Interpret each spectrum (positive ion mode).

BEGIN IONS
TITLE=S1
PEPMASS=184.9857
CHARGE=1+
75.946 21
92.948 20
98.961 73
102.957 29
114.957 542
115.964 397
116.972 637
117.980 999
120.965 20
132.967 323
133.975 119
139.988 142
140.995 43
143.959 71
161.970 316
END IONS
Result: Reads as inorganic or metal-containing ion. Observed at 701 s.

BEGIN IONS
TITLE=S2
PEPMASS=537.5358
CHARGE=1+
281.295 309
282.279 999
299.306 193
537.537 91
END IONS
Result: Likely N-[2-(hexadecanoylamino)ethyl]hexadecanamide, CCCCCCCCCCCCCCCC(=O)NCCNC(=O)CCCCCCCCCCCCCCC or a close isomer (C34H68N2O2, [M+H]+). Class: Fatty Acyls. Observed at 711 s.
Assigned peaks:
  537.537 = precursor
  299.306 = C18H39N2O+
  282.279 = C18H36NO+
  281.295 = C18H37N2+
Candidates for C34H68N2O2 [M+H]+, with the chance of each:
  N-[2-(hexadecanoylamino)ethyl]hexadecanamide, CCCCCCCCCCCCCCCC(=O)NCCNC(=O)CCCCCCCCCCCCCCC, p=0.73
  2-hexyl-N-[2-(2-hexyldecanoylamino)ethyl]decanamide, CCCCCCCCC(CCCCCC)C(=O)NCCNC(=O)C(CCCCCC)CCCCCCCC, p=0.04
  none of these, p=0.23

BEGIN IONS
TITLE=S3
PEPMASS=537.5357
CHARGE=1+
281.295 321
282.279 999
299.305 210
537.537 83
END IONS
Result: Likely N-[2-(hexadecanoylamino)ethyl]hexadecanamide, CCCCCCCCCCCCCCCC(=O)NCCNC(=O)CCCCCCCCCCCCCCC or a close isomer (C34H68N2O2, [M+H]+). Class: Fatty Acyls. Observed at 717 s.
Assigned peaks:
  537.537 = precursor
  299.305 = C18H39N2O+
  282.279 = C18H36NO+
  281.295 = C18H37N2+
Candidates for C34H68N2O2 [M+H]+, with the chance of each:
  N-[2-(hexadecanoylamino)ethyl]hexadecanamide, CCCCCCCCCCCCCCCC(=O)NCCNC(=O)CCCCCCCCCCCCCCC, p=0.73
  2-hexyl-N-[2-(2-hexyldecanoylamino)ethyl]decanamide, CCCCCCCCC(CCCCCC)C(=O)NCCNC(=O)C(CCCCCC)CCCCCCCC, p=0.04
  none of these, p=0.23

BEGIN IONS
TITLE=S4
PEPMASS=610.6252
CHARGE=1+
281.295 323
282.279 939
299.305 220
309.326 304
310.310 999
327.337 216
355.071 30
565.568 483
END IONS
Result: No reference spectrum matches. Tentative formulas, best first: C38H80N3O2+, score 0.81. Top candidate: [M+H]+ of C38H79N3O2. If C38H80N3O2+: fragment formulas: 565.568 C36H73N2O2+, 327.337 C20H43N2O+, 310.310 C20H40NO+, 309.326 C20H41N2+, 299.305 C18H39N2O+, 282.279 C18H36NO+, 281.295 C18H37N2+. Precursor loses C2H7N to 565.568. Observed at 704 s.

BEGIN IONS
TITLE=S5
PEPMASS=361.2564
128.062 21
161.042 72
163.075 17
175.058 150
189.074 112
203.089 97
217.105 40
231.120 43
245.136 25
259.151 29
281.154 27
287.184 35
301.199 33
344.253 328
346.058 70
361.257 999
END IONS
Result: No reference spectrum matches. Tentative formulas, best first: C23H37OS+, score 0.16. Observed at 707 s.

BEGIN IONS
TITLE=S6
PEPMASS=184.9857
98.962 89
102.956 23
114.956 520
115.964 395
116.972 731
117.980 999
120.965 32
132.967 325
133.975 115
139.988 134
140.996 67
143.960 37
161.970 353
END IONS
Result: Reads as inorganic or metal-containing ion. Observed at 708 s.

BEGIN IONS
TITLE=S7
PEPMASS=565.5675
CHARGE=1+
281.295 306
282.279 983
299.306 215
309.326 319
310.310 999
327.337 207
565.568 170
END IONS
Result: Likely N-[2-(hexadecanoylamino)ethyl]octadecanamide, CCCCCCCCCCCCCCCCCC(=O)NCCNC(=O)CCCCCCCCCCCCCCC or a close isomer (C36H72N2O2, [M+H]+). Class: Fatty Acyls. Observed at 717 s.
Assigned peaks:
  565.568 = precursor
  327.337 = C20H43N2O+
  310.310 = C20H40NO+
  309.326 = C20H41N2+
  299.306 = C18H39N2O+
  282.279 = C18H36NO+
  281.295 = C18H37N2+
Candidates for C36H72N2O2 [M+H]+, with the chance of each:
  N-[2-(hexadecanoylamino)ethyl]octadecanamide, CCCCCCCCCCCCCCCCCC(=O)NCCNC(=O)CCCCCCCCCCCCCCC, p=0.73
  none of these, p=0.27

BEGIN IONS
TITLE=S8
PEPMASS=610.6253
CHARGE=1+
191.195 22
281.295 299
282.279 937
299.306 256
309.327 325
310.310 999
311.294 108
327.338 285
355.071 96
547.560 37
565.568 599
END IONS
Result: Tentative composition C38H80N3O2+. This ion alone may not settle the call. Observed at 709 s.
Assigned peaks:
  565.568 = C36H73N2O2+ (loss of C2H7N)
  327.338 = C20H43N2O+
  311.294 = C20H39O2+
  310.310 = C20H40NO+
  309.327 = C20H41N2+
  299.306 = C18H39N2O+
  282.279 = C18H36NO+
  281.295 = C18H37N2+

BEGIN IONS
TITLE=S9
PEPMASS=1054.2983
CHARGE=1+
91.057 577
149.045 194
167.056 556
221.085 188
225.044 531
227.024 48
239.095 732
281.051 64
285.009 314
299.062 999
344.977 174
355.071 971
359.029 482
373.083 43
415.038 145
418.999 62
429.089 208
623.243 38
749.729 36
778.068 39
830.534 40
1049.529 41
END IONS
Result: Reads as siloxane background ion. Observed at 700 s.

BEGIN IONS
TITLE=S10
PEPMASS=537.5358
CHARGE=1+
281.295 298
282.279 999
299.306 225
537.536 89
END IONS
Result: Likely N-[2-(hexadecanoylamino)ethyl]hexadecanamide, CCCCCCCCCCCCCCCC(=O)NCCNC(=O)CCCCCCCCCCCCCCC or a close isomer (C34H68N2O2, [M+H]+). Class: Fatty Acyls. Observed at 699 s.
Assigned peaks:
  537.536 = precursor
  299.306 = C18H39N2O+
  282.279 = C18H36NO+
  281.295 = C18H37N2+
Candidates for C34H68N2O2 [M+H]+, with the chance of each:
  N-[2-(hexadecanoylamino)ethyl]hexadecanamide, CCCCCCCCCCCCCCCC(=O)NCCNC(=O)CCCCCCCCCCCCCCC, p=0.73
  2-hexyl-N-[2-(2-hexyldecanoylamino)ethyl]decanamide, CCCCCCCCC(CCCCCC)C(=O)NCCNC(=O)C(CCCCCC)CCCCCCCC, p=0.04
  none of these, p=0.23

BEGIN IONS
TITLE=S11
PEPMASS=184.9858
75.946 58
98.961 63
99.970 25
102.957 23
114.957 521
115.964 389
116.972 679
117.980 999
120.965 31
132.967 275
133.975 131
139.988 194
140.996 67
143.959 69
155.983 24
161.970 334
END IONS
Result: Reads as inorganic or metal-containing ion. Observed at 713 s.

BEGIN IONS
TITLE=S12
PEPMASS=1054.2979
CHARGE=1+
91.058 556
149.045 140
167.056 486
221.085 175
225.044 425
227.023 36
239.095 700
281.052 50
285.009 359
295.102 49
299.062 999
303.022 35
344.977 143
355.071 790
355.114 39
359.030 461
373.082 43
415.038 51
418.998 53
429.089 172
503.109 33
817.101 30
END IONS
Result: Reads as siloxane background ion. Observed at 707 s.

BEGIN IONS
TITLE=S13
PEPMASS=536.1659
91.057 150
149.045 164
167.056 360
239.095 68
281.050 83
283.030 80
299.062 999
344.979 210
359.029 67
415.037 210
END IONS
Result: Reads as siloxane background ion. Observed at 710 s.

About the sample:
Source given for the study: environmental samples
Mass spectrometer: Q-Exactive
Preparation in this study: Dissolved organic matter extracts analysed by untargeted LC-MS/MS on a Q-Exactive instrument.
Study design: Non-targeted LC-MS/MS of dissolved organic matter extracts from seawater at a pier. Runs appear to cover different sample volumes or extraction amounts (100, 500, 1000, 1L1g) with five replicates each plus blanks.
Run details: material: seawater dissolved organic matter extract; method: Q-Exactive LC-MS/MS
Title: DOM Scripps Pier - 02162016
MassIVE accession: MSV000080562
